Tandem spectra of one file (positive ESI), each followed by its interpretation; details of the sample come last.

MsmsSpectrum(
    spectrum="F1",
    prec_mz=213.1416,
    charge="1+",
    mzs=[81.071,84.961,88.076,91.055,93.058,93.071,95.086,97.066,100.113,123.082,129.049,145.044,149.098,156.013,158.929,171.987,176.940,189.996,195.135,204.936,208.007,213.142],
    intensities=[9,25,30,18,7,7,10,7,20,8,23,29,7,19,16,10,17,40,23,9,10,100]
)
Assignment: Low-mass fragments fit 95.086 C7H11+. Retention time: 2.2 min.

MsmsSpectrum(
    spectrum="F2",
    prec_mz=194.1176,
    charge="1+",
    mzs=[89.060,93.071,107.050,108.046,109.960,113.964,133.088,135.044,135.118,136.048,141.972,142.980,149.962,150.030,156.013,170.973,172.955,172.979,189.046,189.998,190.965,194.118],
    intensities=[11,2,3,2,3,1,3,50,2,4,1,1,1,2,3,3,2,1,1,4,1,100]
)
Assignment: Ion formula probably C11H16NO2+. (p = 0.51). Retention time: 2.2 min.
Annotated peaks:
  93.071: C7H9+
  107.050: C7H7O+ (C4H9NO lost)
  135.044: C8H7O2+ (C3H9N lost)
  194.118: C11H16NO2+ precursor

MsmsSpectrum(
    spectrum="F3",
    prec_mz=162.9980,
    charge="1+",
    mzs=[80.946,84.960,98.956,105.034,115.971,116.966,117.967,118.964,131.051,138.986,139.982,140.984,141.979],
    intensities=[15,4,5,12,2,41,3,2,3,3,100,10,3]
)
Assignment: Likely inorganic or metal-containing ion. (p = 0.80). Retention time: 2.2 min.

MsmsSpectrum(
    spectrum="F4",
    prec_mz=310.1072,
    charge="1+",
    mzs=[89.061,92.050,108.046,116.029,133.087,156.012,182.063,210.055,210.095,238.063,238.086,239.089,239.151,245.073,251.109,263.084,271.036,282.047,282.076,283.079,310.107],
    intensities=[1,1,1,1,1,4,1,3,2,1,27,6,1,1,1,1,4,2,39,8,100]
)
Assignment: Ion C18H16NO4+, likely [M+H]+ of C18H15NO4; structure open. A better scan would help confirm this. (p = 0.75). Retention time: 2.3 min.
Annotated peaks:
  210.055: C13H8NO2+
  238.086: C15H12NO2+ (C3H4O2 lost)
  282.076: C16H12NO4+ (C2H4 lost)
  310.107: C18H16NO4+ precursor

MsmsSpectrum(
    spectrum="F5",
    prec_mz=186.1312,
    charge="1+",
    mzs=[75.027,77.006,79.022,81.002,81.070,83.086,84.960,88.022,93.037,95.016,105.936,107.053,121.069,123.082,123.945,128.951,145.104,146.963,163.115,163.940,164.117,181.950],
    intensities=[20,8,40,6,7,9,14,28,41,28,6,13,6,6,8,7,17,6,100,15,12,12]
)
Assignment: Low-mass fragments fit 83.086 C6H11+, 81.070 C6H9+. Retention time: 2.4 min.

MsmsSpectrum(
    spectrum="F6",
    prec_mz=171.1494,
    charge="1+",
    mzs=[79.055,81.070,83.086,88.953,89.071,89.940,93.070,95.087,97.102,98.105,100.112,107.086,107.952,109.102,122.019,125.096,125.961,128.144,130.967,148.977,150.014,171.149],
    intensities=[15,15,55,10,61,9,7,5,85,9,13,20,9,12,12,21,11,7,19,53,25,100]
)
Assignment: Ion C9H19N2O+, likely [M+H]+ of C9H18N2O; structure open. (p = 0.89). Retention time: 2.4 min.
Possible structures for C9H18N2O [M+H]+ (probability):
  1-Cyclohexyl-3-ethylurea, CCNC(=O)NC1CCCCC1: 12%
  none of these: 88%
Annotated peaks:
  79.055: C6H7+ (C3H12N2O lost)
  81.070: C6H9+ (C3H10N2O lost)
  83.086: C6H11+ (C3H8N2O lost)
  89.071: C3H9N2O+ (C6H10 lost)
  93.070: C7H9+ (C2H10N2O lost)
  97.102: C7H13+ (C2H6N2O lost)
  100.112: C6H14N+ (C3H5NO lost)
  107.086: C8H11+ (CH8N2O lost)
  109.102: C8H13+ (CH6N2O lost)
  125.096: C8H13O+ (CH6N2 lost)
  128.144: C8H18N+ (HNCO lost)
  171.149: C9H19N2O+ precursor

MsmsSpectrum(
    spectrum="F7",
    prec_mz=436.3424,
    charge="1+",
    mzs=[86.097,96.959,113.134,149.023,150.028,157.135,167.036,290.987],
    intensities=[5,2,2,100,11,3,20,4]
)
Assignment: Ion C26H46NO4+, likely [M+NH4]+ of C26H42O4; structure open. Likely class: Benzene and substituted derivatives. (p = 0.83). Retention time: 2.4 min.
Possible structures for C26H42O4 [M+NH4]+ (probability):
  Dinonyl phthalate, CCCCCCCCCOC(=O)c1ccccc1C(=O)OCCCCCCCCC: 10%
  dinonan-2-yl benzene-1,3-dicarboxylate, CCCCCCCC(C)OC(=O)c1cccc(C(=O)OC(C)CCCCCCC)c1: 3%
  Di(2,6-dimethyl-4-heptyl) phthalate, CC(C)CC(CC(C)C)OC(=O)c1ccccc1C(=O)OC(CC(C)C)CC(C)C: 3%
  none of these: 84%
Annotated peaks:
  149.023: C8H5O3+

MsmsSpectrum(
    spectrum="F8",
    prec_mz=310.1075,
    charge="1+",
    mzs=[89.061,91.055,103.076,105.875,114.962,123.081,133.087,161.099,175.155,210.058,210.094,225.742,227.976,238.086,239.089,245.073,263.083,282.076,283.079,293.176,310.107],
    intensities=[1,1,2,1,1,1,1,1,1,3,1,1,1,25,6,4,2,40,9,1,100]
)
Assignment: Ion C18H16NO4+, likely [M+H]+ of C18H15NO4; structure open. A better scan would help confirm this. (p = 0.75). Retention time: 2.4 min.
Annotated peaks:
  238.086: C15H12NO2+ (C3H4O2 lost)
  282.076: C16H12NO4+ (C2H4 lost)
  310.107: C18H16NO4+ precursor

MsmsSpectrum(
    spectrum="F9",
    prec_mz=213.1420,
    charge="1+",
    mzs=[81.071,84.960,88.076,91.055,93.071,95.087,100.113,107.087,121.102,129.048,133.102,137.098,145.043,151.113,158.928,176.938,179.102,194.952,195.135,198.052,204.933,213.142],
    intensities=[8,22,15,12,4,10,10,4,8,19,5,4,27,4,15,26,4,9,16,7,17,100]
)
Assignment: Low-mass fragments fit 107.087 C8H11+. Retention time: 2.4 min.

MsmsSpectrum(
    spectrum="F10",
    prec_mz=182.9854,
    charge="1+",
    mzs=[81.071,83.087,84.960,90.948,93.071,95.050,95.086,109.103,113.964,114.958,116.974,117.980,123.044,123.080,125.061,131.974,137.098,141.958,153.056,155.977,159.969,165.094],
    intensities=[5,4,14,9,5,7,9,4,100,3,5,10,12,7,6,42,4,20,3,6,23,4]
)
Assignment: Likely inorganic or metal-containing ion. (p = 0.80). Retention time: 2.4 min.

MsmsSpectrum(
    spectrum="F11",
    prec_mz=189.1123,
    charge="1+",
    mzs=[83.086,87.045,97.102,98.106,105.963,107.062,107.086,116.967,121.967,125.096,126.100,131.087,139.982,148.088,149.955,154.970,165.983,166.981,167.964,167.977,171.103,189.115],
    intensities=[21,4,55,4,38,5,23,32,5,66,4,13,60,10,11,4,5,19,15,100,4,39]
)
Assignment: Ion formula probably C9H17O4+. Some main peaks are unassigned, so the spectrum may be mixed. Retention time: 2.4 min.

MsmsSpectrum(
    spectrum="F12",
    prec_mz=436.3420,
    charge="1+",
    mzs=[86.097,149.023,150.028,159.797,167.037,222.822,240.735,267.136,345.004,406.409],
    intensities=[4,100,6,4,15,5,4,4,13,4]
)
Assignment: Ion formula probably C26H46NO4+. A better scan would help confirm this. (p = 0.89). Retention time: 2.2 min.
Possible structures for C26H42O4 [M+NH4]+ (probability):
  Dinonyl phthalate, CCCCCCCCCOC(=O)c1ccccc1C(=O)OCCCCCCCCC: 9%
  Octyl decyl phthalate, CCCCCCCCCCOC(=O)c1ccccc1C(=O)OCCCCCCCC: 4%
  none of these: 87%
Annotated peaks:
  149.023: C8H5O3+

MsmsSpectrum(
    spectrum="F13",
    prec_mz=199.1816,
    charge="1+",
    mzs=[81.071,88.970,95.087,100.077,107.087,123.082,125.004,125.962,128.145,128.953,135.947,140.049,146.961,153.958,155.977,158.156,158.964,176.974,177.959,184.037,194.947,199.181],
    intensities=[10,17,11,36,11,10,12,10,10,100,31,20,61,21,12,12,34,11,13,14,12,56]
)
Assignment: No confident match or formula. Retention time: 2.4 min.

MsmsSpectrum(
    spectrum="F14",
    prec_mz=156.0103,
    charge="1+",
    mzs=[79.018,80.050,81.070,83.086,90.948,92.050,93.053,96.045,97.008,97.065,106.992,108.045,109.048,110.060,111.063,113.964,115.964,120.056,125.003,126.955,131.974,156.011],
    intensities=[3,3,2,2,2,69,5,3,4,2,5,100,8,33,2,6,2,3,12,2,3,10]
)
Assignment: Ion formula probably C6H6NO2S+. (p = 0.87). Retention time: 2.3 min.
Annotated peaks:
  92.050: C6H6N+ (O2S lost)
  108.045: C6H6NO+ (OS lost)
  113.964: C3NO2S+ (C3H6 lost)
  156.011: C6H6NO2S+ precursor

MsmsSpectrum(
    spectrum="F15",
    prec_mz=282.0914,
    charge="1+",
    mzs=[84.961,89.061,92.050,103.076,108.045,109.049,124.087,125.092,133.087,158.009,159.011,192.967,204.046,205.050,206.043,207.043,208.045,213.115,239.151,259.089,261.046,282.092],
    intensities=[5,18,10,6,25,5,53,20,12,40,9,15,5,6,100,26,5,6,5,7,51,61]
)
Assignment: Low-mass fragments fit 124.087 C6H10N3+, 108.045 C6H6NO+, 103.076 C5H11O2+, 92.050 C6H6N+. Retention time: 2.2 min.

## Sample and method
Instrument: Orbitrap (Q-Exactive)
Preparation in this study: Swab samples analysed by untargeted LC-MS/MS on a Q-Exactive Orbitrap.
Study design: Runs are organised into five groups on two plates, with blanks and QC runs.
Sample metadata: run type: pooled QC
Repository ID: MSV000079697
